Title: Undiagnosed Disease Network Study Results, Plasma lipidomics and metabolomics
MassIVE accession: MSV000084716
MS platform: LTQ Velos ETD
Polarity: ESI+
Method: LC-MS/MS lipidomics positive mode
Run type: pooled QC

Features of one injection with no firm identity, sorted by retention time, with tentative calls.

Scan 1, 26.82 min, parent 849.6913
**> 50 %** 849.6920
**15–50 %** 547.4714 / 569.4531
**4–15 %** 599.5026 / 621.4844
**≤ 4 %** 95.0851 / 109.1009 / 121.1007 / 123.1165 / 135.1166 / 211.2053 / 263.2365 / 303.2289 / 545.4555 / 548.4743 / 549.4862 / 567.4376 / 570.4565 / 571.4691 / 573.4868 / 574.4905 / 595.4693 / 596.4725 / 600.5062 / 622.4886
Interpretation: Ion formula probably C53H94NaO6+.
Assigned peaks: m/z 95.0851 C7H11+; m/z 109.1009 C8H13+; m/z 123.1165 C9H15+; m/z 211.2053 C14H27O+; m/z 263.2365 C18H31O+; m/z 303.2289 C18H32NaO2+; m/z 545.4555 C35H61O4+; m/z 547.4714 C35H63O4+; m/z 549.4862 C35H65O4+; m/z 573.4868 C37H65O4+; m/z 599.5026 C39H67O4+; m/z 621.4844 C39H66NaO4+; m/z 849.6920 precursor

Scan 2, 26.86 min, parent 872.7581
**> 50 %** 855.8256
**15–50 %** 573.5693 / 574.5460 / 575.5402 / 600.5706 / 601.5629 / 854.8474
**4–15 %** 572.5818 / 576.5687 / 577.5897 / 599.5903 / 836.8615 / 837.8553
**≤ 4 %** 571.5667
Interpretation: Ion formula C55H100NO6+; adduct and structure open. The selected precursor is its M+2 isotope peak.

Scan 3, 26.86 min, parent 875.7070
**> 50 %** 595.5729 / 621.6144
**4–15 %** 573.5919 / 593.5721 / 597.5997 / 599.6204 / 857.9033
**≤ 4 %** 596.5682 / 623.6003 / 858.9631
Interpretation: Ion formula C55H96NaO6+; adduct and structure open. This scan alone may not settle the call.

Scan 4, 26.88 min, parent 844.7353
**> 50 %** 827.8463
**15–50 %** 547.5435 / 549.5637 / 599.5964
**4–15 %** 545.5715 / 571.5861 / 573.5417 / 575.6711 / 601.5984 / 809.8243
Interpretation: Ion formula probably C53H98NO6+. This scan alone may not settle the call.

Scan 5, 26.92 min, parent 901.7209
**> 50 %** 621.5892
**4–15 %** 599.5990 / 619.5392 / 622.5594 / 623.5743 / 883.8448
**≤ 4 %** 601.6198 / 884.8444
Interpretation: Ion formula C57H98NaO6+; adduct and structure open. This scan alone may not settle the call.

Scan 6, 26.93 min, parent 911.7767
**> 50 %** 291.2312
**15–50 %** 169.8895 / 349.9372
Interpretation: Ion formula probably C57H103N2O6+. This ion alone may not settle the call. Estimated probability 0.72.
Assigned peaks: m/z 291.2312 C19H31O2+

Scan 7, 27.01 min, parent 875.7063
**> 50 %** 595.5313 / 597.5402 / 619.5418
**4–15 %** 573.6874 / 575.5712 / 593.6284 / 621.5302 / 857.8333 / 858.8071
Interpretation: Ion formula C55H96NaO6+; adduct and structure open. This scan alone may not settle the call.

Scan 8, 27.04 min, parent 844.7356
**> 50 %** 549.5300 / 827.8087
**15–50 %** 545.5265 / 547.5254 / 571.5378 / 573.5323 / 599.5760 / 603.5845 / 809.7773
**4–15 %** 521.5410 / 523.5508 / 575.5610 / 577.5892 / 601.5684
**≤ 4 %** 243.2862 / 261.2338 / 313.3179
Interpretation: Ion formula probably C53H98NO6+. This scan alone may not settle the call.

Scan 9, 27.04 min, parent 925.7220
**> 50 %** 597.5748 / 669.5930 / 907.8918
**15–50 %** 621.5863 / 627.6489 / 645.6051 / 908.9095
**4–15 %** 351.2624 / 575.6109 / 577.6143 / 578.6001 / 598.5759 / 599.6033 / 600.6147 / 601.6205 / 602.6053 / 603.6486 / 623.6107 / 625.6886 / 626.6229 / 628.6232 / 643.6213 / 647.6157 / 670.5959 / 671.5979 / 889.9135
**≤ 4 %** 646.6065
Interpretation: Ion formula C59H98NaO6+; adduct and structure open. This scan alone may not settle the call.

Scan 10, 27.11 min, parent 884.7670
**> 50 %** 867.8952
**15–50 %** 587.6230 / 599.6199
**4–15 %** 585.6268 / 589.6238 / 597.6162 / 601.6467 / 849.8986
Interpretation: Ion formula probably C56H102NO6+. Some main peaks are unassigned, so the spectrum may be mixed.

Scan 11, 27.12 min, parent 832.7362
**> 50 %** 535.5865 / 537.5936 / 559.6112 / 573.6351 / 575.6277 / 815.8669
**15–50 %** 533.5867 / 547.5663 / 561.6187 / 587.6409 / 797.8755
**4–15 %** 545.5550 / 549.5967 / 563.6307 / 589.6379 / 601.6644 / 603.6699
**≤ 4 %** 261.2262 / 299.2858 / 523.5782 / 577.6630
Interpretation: Ion formula probably C52H98NO6+.

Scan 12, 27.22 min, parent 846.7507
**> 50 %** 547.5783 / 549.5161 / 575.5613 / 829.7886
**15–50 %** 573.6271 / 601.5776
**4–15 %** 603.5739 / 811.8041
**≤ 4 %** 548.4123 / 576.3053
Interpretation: Ion formula C53H100NO6+; adduct and structure open. This scan alone may not settle the call. Estimated probability 0.92.
Assigned peaks: m/z 547.5783 C38H75O+; m/z 601.5776 C40H75NO2+•

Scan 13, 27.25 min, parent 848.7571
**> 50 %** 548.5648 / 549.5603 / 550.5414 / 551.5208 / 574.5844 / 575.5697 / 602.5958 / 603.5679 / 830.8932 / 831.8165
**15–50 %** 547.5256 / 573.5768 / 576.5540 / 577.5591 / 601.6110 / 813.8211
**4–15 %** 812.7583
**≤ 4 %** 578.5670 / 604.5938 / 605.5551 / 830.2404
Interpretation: Ion formula probably C53H100NO6+. The selected precursor is its M+2 isotope peak.

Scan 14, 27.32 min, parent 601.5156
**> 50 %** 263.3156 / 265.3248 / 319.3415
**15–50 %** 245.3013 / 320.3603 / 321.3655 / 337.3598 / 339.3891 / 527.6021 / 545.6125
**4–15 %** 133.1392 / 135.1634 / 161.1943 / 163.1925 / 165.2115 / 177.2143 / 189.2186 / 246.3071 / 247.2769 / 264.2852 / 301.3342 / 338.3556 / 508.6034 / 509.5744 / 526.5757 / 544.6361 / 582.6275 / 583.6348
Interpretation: Ion formula probably C39H69O4+. This scan alone may not settle the call.

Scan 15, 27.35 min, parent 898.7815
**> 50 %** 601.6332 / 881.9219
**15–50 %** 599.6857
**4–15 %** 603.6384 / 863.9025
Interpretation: Ion formula probably C57H104NO6+.

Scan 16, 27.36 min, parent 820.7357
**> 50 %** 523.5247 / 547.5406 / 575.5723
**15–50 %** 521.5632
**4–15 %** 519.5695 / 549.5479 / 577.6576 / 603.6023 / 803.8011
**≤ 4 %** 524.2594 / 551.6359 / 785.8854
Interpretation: Ion formula C51H98NO6+; adduct and structure open. This scan alone may not settle the call.

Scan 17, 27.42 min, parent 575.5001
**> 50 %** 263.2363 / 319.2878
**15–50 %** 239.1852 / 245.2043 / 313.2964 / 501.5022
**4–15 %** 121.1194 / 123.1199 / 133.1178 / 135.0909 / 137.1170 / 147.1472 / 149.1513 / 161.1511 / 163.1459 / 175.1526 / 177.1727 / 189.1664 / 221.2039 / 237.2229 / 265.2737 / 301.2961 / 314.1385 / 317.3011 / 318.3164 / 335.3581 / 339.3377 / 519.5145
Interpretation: Ion formula C37H67O4+; adduct and structure open. This scan alone may not settle the call.

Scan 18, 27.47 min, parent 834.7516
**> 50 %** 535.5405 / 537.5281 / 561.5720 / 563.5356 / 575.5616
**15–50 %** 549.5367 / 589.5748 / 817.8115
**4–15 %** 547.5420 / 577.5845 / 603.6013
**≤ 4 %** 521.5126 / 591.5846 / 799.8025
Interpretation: Ion formula probably C52H100NO6+. This scan alone may not settle the call.

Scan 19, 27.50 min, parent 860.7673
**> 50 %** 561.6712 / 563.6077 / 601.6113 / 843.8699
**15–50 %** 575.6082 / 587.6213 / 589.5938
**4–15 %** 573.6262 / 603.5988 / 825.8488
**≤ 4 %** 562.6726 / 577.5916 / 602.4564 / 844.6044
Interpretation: Ion formula probably C54H102NO6+.
